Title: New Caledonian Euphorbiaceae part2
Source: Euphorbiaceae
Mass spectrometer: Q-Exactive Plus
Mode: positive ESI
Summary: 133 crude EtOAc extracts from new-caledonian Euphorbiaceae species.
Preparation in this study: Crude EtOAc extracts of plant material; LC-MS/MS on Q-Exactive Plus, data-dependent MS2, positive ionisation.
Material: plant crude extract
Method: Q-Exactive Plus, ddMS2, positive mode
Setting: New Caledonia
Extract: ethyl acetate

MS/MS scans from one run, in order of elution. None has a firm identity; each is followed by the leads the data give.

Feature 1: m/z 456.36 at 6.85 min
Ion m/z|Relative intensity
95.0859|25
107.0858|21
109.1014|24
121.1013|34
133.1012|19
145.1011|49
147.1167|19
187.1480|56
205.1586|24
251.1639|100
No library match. Formula: undetermined. By mass alone: 109.1014 C8H13+, 107.0858 C8H11+, 95.0859 C7H11+.

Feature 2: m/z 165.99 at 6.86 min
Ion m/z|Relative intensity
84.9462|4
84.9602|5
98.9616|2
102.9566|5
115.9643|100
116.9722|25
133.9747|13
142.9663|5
Reads as inorganic or metal-containing ion.

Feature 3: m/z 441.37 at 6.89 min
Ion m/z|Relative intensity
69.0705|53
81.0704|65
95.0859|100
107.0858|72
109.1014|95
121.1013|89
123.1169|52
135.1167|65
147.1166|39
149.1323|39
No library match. Formula: undetermined. By mass alone: 149.1323 C11H17+, 109.1014 C8H13+, 107.0858 C8H11+, 95.0859 C7H11+, 81.0704 C6H9+, 69.0705 C5H9+.
